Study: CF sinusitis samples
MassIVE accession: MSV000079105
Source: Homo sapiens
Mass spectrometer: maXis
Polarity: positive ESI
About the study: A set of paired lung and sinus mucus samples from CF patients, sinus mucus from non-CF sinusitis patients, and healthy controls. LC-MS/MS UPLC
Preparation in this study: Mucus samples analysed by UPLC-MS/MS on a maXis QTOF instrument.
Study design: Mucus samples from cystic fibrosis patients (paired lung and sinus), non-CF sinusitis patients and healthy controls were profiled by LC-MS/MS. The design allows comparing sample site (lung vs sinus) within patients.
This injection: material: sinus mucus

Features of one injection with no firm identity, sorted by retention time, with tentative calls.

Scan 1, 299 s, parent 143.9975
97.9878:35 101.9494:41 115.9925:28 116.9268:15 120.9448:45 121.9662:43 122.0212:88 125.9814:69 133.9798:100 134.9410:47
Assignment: Likely inorganic or metal-containing ion.

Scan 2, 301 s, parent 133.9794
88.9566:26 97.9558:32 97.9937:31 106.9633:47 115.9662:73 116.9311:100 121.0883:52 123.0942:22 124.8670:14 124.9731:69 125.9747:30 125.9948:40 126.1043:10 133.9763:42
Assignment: Likely inorganic or metal-containing ion.

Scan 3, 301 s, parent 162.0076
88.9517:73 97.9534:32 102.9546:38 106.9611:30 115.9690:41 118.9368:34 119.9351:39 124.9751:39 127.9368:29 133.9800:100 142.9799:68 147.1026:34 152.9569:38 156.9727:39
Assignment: Likely inorganic or metal-containing ion.

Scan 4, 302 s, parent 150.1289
107.0732:7 108.0763:5 116.9301:10 120.0797:23 121.0887:10 122.1004:7 128.9609:6 130.0979:5 133.0909:10 134.0969:53[C9H12N+ loss of CH4] 134.9424:11 135.1051:100[C9H13N+•] 136.1068:13 150.1278:14[C10H16N+ precursor]
Assignment: Best ion formula, uncertain: C10H16N+. The call may need more than this one scan.

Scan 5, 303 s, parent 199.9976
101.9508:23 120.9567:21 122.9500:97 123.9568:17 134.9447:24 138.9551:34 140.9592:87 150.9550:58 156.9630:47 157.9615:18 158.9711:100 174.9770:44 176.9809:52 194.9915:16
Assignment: Likely inorganic or metal-containing ion.

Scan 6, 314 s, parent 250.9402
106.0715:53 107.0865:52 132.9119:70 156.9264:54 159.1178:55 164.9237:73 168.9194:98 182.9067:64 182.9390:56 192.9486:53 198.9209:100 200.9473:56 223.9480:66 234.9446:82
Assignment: Likely inorganic or metal-containing ion.

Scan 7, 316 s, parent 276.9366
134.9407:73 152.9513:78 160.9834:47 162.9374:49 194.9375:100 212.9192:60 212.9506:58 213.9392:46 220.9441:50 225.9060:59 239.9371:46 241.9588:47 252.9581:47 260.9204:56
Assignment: Likely inorganic or metal-containing ion.

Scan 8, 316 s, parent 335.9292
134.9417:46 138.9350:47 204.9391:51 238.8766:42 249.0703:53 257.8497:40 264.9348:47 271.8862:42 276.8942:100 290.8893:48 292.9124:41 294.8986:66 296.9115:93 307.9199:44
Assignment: Likely inorganic or metal-containing ion.

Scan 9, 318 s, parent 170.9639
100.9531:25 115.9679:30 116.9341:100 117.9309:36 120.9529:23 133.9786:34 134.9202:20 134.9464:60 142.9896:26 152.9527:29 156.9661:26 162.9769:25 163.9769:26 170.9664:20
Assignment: Likely inorganic or metal-containing ion.

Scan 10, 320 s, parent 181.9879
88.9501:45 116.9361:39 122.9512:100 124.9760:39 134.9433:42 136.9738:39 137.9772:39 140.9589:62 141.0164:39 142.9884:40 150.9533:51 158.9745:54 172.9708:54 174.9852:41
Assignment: Likely inorganic or metal-containing ion.

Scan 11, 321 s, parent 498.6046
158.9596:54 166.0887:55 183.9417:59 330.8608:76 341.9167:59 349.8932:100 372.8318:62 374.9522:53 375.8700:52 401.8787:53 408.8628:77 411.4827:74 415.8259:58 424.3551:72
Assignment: Likely inorganic or metal-containing ion.

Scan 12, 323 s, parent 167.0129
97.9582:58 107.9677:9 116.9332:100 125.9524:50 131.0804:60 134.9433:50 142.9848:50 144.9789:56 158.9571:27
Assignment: Likely inorganic or metal-containing ion.

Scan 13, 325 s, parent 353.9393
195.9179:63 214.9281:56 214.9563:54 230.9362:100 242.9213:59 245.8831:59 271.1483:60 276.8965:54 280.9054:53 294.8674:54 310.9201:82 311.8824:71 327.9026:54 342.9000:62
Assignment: Likely inorganic or metal-containing ion.

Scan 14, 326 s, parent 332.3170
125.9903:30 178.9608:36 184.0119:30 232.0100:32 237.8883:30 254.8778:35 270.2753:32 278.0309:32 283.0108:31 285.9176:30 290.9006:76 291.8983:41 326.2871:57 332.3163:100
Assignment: Formula: undetermined. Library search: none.

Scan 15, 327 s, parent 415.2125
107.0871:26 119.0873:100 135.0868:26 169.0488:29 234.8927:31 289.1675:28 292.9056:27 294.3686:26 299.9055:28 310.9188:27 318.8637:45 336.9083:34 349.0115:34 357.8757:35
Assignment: Best ion formula, uncertain: C22H32NaO6+. Much of the strong signal is not assigned to this ion.

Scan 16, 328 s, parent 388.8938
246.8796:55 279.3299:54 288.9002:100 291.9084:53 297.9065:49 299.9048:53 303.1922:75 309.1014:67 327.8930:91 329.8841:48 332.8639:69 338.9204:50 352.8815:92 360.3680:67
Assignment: Likely inorganic or metal-containing ion.

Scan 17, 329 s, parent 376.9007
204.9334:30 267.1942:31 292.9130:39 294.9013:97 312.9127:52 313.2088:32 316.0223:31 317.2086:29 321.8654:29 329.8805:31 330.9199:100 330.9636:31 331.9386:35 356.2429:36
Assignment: Likely inorganic or metal-containing ion.

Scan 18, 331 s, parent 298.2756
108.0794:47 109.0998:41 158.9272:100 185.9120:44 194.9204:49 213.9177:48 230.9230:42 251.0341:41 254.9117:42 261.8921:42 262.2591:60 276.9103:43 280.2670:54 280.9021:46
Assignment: Best ion formula, uncertain: C18H36NO2+. Much of the strong signal is not assigned to this ion.

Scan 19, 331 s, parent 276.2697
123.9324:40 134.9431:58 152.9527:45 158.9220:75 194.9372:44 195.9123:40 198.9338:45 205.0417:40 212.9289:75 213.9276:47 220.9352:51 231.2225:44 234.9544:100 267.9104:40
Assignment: Best ion formula, uncertain: C19H34N+. A better scan would help confirm this. Much of the strong signal is not assigned to this ion.

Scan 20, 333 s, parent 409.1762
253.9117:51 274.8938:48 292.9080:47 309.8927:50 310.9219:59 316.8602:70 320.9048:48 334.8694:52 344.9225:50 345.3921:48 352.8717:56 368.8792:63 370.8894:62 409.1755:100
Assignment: Best ion formula, uncertain: C21H26N2NaO5+. This ion alone may not settle the call. Much of the strong signal is not assigned to this ion.

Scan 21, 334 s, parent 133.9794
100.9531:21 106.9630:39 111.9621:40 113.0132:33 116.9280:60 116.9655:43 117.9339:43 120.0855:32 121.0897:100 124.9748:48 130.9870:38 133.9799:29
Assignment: Likely inorganic or metal-containing ion.

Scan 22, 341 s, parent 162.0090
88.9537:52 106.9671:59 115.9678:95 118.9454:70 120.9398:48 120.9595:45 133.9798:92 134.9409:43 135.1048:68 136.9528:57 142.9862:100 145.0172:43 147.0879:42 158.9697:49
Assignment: Likely inorganic or metal-containing ion.

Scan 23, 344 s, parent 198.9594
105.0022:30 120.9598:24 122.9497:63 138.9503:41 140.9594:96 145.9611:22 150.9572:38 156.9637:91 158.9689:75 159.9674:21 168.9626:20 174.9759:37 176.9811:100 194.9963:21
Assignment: Likely inorganic or metal-containing ion.

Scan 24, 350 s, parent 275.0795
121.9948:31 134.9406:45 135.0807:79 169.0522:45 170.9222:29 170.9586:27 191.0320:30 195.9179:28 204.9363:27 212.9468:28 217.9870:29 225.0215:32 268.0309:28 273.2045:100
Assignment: Formula: undetermined. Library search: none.

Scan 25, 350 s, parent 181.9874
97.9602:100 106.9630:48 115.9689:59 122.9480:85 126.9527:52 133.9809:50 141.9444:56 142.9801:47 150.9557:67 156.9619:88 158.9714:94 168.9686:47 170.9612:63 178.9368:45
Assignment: Likely inorganic or metal-containing ion.

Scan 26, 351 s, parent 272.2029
120.0472:4 130.0661:6[C9H8N+] 159.0688:58[C10H9NO+•] 160.0729:6 168.0798:5 172.0761:46[C11H10NO+] 173.0818:16 184.0776:13 185.0851:6 228.1400:6[C15H18NO+ loss of C3H8] 232.9264:4 239.9356:4 270.1875:9 272.2024:100[C18H26NO+ precursor]
Assignment: Tentatively 2-Nonylquinolin-4(1h)-One, CCCCCCCCCc1cc(=O)c2ccccc2[nH]1 or a related isomer (C18H25NO, [M+H]+). Likely class: Quinolines and derivatives.
Possible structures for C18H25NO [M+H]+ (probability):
- 2-Nonylquinolin-4(1h)-One, CCCCCCCCCc1cc(=O)c2ccccc2[nH]1: 31%
- other: 69%

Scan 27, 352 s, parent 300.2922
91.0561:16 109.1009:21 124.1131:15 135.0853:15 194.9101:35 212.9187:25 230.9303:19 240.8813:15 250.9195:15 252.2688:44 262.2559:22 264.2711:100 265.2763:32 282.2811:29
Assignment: Ion formula C18H38NO2+; adduct and structure open. Much of the strong signal is not assigned to this ion.

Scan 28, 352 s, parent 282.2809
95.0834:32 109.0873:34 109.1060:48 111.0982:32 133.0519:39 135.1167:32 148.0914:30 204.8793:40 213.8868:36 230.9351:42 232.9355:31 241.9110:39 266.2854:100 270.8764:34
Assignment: Ion formula C18H36NO+; adduct and structure open. Much of the strong signal is not assigned to this ion.

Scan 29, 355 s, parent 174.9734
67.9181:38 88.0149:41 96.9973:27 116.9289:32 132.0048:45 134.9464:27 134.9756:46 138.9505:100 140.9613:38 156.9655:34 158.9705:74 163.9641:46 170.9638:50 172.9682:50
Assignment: Likely inorganic or metal-containing ion.
